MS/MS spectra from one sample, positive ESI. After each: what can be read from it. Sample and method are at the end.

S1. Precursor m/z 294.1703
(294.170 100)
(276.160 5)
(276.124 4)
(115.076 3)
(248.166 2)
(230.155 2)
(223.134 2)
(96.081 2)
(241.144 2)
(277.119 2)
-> Fragments with one fitting formula: 115.076 C6H11O2+, 96.081 C6H10N+. Eluted at 166 s.

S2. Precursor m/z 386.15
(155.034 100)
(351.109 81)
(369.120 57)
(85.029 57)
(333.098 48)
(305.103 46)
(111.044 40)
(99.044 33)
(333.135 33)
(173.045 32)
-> Fragments with one fitting formula: 173.045 C7H9O5+, 155.034 C7H7O4+, 111.044 C6H7O2+, 99.044 C5H7O2+, 85.029 C4H5O2+. Eluted at 165 s.

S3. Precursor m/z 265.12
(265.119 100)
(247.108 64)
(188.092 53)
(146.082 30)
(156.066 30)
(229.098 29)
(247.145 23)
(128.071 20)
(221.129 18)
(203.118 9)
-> Fragments with one fitting formula: 156.066 C7H10NO3+, 146.082 C6H12NO3+, 128.071 C6H10NO2+. Eluted at 168 s.

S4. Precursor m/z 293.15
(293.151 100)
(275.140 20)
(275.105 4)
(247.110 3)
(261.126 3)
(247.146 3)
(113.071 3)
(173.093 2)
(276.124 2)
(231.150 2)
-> Fragments with one fitting formula: 113.071 C5H9N2O+. Eluted at 166 s.

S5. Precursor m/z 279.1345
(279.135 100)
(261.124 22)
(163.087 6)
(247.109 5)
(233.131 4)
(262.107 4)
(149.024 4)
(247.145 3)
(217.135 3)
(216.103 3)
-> Not annotated. Eluted at 161 s.

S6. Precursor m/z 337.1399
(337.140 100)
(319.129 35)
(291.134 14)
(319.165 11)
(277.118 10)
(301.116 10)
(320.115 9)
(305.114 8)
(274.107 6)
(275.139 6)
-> Not annotated. Eluted at 165 s.

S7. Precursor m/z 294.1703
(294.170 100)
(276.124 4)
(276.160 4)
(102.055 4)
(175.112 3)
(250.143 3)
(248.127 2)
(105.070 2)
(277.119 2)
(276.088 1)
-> Fragments with one fitting formula: 105.070 C8H9+, 102.055 C4H8NO2+. Eluted at 172 s.

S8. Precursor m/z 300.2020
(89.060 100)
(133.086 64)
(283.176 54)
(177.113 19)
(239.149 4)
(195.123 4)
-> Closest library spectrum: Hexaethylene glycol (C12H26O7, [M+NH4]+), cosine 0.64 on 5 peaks; too weak to name it. Fragments with one fitting formula: 89.060 C4H9O2+. Often a marker: 89.060 (polyethylene glycol unit); isomers are possible. Eluted at 172 s.

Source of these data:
Source given for the study: environmental samples
Acquired on: Q Exactive
Material: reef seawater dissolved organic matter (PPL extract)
Setting: coral reef, Moorea
Extract: solid-phase extraction (PPL)
Study: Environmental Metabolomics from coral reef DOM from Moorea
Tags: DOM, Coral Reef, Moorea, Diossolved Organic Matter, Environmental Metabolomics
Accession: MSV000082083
